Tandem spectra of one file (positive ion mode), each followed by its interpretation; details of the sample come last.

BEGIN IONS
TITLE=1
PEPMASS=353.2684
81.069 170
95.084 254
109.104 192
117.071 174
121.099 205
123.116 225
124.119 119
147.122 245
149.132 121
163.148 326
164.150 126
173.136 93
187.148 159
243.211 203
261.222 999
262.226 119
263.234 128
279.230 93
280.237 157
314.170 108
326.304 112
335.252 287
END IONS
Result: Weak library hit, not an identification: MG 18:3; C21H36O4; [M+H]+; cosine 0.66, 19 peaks. Candidate ion formulas, none certain: C21H37O4+ (36% of fragment height). By mass alone: 163.148 C12H19+, 149.132 C11H17+, 123.116 C9H15+. RT = 506 s

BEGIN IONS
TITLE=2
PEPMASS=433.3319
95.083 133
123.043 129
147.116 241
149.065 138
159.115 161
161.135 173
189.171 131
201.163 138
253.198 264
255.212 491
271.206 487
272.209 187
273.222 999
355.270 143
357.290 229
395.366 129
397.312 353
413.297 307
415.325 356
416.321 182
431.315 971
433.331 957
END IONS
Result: Composition C27H45O4+; not identified further. This scan alone may not settle the call. RT = 502 s

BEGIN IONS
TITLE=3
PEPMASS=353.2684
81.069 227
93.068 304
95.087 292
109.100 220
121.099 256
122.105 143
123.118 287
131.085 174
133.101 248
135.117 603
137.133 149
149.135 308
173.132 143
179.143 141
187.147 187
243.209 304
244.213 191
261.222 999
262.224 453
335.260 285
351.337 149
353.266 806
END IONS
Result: Tentatively the lipid MG 18:3 (C21H36O4, [M+H]+). RT = 502 s

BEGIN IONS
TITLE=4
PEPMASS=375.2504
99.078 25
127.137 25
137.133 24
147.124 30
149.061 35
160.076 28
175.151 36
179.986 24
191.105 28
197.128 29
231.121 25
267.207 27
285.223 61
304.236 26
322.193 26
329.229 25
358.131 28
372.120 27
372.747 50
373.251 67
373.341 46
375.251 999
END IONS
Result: Tentative composition C21H36NaO4+. This scan alone may not settle the call. RT = 504 s

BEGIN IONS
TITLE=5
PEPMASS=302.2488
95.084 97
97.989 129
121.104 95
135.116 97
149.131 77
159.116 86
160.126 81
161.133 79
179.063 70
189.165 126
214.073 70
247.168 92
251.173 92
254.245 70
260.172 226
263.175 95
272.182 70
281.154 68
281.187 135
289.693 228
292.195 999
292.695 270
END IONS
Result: Tentative composition C20H32NO+. This scan alone may not settle the call. Some main peaks are unassigned, so the spectrum may be mixed. RT = 502 s

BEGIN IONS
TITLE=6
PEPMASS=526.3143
85.100 13
86.096 21
88.039 49 C3H6NO2+
98.982 13
104.107 210 C5H14NO+
106.049 32
125.000 50 C2H6O4P+
155.010 27
166.061 16
184.073 715 C5H15NO4P+
185.076 35
258.109 12
341.305 383 C21H41O3+
342.308 60
343.310 22
354.301 50 C21H40NO3+
421.267 51
506.359 51
508.304 61 C24H47NO8P+ (loss of H2O)
523.323 15
524.370 999
526.312 162 precursor
END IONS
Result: Composition C24H49NO9P+; not identified further. Confidence 1.00. RT = 501 s

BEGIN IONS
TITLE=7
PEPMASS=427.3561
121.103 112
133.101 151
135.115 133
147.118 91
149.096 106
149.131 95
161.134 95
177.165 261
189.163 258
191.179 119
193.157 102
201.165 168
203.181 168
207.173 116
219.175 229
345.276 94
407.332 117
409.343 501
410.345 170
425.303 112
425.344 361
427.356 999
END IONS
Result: Composition C29H47O2+; not identified further. This scan alone may not settle the call. RT = 501 s

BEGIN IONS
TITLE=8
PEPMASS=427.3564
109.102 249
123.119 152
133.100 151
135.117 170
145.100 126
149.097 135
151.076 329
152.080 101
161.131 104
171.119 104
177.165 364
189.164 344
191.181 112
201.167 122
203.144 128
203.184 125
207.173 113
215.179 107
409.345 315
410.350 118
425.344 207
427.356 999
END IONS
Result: Composition C29H47O2+; not identified further. This scan alone may not settle the call. RT = 503 s

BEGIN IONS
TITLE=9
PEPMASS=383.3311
93.070 113 C7H9+
121.102 89 C9H13+
131.085 73 C10H11+
135.117 181 C10H15+
149.133 181 C11H17+
161.131 109
163.148 505 C12H19+
164.151 109
173.133 78 C13H17+
175.148 73 C13H19+
177.159 82
189.164 175 C14H21+
203.179 122 C15H23+
215.181 73
219.175 100 C15H23O+
229.196 94 C17H25+
233.186 75
244.133 73
257.232 90
311.277 73
365.318 267
383.331 999 precursor
END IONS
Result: C27H43O+; most likely C27H42O as [M+H]+. No structure assigned. Confidence 0.70. RT = 512 s

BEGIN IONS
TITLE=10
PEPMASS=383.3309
81.068 80
107.084 97
109.102 70 C8H13+
119.084 70
133.101 51 C10H13+
135.116 92 C10H15+
149.134 106
161.135 68
163.148 476 C12H19+
175.149 166
177.161 117
189.163 50 C14H21+
203.179 113 C15H23+
215.178 73 C16H23+
221.194 79
229.193 55
233.191 102 C16H25O+
244.132 80
365.320 211 C27H41+ (loss of H2O)
366.328 49 C27H42+•
381.326 49
383.330 999
END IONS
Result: C27H43O+; most likely C27H42O as [M+H]+. No structure assigned. Confidence 0.70. RT = 510 s

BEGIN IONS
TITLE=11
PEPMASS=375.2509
81.069 15 C6H9+
107.090 10
119.085 16 C9H11+
131.089 14
135.116 25 C10H15+
141.071 11 C11H9+
146.108 14
157.100 16 C12H13+
171.114 19
173.131 16
196.123 11
201.163 20 C15H21+
211.143 10
267.208 30
271.230 11
285.220 44 C20H29O+ (loss of CH7NaO3)
286.229 18 C20H30O+•
312.235 21
356.312 12
372.748 29
373.298 10
375.250 999 precursor
END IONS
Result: Tentative composition C21H36NaO4+. Confidence 0.64. RT = 510 s

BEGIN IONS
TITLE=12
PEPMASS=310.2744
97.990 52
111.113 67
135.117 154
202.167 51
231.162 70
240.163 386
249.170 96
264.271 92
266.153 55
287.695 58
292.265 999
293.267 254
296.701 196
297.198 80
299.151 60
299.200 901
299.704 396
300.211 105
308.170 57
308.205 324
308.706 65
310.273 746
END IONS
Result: Composition C19H36NO2+; not identified further. Some main peaks are unassigned, so the spectrum may be mixed. RT = 510 s

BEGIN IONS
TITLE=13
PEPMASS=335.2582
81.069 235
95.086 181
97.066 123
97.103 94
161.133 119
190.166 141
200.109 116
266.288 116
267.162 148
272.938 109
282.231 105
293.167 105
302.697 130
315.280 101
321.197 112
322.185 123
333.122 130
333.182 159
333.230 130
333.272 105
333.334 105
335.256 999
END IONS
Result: By mass alone: 161.133 C12H17+, 95.086 C7H11+. RT = 507 s

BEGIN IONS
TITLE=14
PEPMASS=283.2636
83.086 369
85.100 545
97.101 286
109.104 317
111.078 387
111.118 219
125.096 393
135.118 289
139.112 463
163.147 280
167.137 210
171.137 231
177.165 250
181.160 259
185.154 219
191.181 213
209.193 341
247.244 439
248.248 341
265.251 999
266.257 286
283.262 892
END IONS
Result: Composition C18H35O2+; not identified further. This scan alone may not settle the call. RT = 505 s

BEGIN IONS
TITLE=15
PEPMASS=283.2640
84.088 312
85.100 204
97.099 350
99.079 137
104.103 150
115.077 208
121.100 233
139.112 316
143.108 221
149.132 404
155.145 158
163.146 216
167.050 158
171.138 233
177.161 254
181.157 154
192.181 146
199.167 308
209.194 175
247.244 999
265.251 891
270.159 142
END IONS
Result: Composition C18H35O2+; not identified further. RT = 508 s

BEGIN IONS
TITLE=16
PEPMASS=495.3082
81.069 33
95.084 41
98.984 257 H4O4P+
111.114 25
116.995 29
123.116 33
137.057 26
137.129 37
155.010 999 C3H8O5P+
173.021 452 C3H10O6P+
184.074 46
229.047 492 C6H14O7P+
247.057 147 C6H16O8P+
249.258 41 C18H33+
276.249 23
305.278 25
323.303 30
327.289 93 C20H39O3+
357.306 26
421.272 70 C21H42O6P+ (loss of C3H6O2)
493.352 46
495.308 481 precursor
END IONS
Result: Probably LPG O-18:2, C24H47O8P, as [M+H]+. Confidence 0.73. RT = 506 s

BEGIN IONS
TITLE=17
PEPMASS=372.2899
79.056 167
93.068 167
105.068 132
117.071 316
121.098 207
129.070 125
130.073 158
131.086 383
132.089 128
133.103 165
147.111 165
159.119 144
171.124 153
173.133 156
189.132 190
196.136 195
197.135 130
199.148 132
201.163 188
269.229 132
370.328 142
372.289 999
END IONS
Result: Composition C24H38NO2+; not identified further. RT = 508 s

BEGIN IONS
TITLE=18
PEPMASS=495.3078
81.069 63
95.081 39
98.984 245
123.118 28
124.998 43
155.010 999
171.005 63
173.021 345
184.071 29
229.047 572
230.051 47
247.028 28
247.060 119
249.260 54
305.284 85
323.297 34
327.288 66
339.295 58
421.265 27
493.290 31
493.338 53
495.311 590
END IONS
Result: Candidate ion formulas, none certain: C29H44NaO5+ (71% of fragment height). By mass alone: 81.069 C6H9+. RT = 504 s

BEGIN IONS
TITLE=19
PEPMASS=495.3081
81.069 77 C6H9+
95.085 24
97.101 40 C7H13+
98.984 238 H4O4P+
135.116 39
137.133 50 C10H17+
149.131 35
151.147 45
155.010 999 C3H8O5P+
156.016 33
173.021 324 C3H10O6P+
229.048 460 C6H14O7P+
230.051 67
247.059 81
323.286 33
327.291 61
339.291 29
421.266 51
437.347 28
478.320 35
493.312 33
495.308 582 precursor
END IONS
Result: Probably LPG O-18:2, C24H47O8P, as [M+H]+. Confidence 0.73. RT = 505 s

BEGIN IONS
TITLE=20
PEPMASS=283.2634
83.083 324
97.064 301
97.100 165 C7H13+
99.118 151 C7H15+
111.084 140
115.074 173 C6H11O2+
123.118 210
125.096 151 C8H13O+
135.117 209 C10H15+
139.111 228 C9H15O+
143.106 135 C8H15O2+
153.127 158 C10H17O+
163.152 150
181.160 150
191.181 207
195.174 240 C13H23O+ (loss of C5H12O)
213.182 120
247.243 518 C18H31+ (loss of 2 H2O)
248.250 156
265.253 999 C18H33O+ (loss of H2O)
266.253 149
283.262 303 precursor
END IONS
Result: C18H35O2+; most likely C18H34O2 as [M+H]+. No structure assigned. This scan alone may not settle the call. Confidence 0.79. RT = 506 s

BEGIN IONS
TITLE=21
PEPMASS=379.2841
81.071 69 C6H9+
119.084 38
123.015 49
123.044 999 C7H7O2+
124.047 122
136.121 39
137.065 69
145.100 87 C11H13+
149.059 49 C9H9O2+
151.078 45
163.143 43
193.162 53
253.137 42
267.214 38
333.271 52
344.268 49
361.273 946 C23H37O3+ (loss of H2O)
362.277 245
376.248 52
377.260 143
377.341 68
379.285 396 precursor
END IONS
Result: C23H39O4+; most likely C23H38O4 as [M+H]+. No structure assigned. This scan alone may not settle the call. Confidence 0.76. RT = 502 s

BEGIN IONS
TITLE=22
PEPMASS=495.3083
81.067 46
85.063 44
95.085 40 C7H11+
97.101 46 C7H13+
98.983 358 H4O4P+
109.101 71 C8H13+
140.070 74
155.010 999 C3H8O5P+
163.149 55
171.001 39
173.021 465 C3H10O6P+
229.045 453
247.053 103
327.291 175
339.285 77
419.252 38
421.266 44
457.380 41
476.285 46
493.250 65
493.346 42
495.306 565 precursor
END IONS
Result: C24H48O8P+; most likely C24H47O8P as [M+H]+. No structure assigned. Class: Glycerophospholipids. This scan alone may not settle the call. Confidence 0.93. RT = 503 s

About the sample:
Species: Mus musculus
Instrument: maXis
Study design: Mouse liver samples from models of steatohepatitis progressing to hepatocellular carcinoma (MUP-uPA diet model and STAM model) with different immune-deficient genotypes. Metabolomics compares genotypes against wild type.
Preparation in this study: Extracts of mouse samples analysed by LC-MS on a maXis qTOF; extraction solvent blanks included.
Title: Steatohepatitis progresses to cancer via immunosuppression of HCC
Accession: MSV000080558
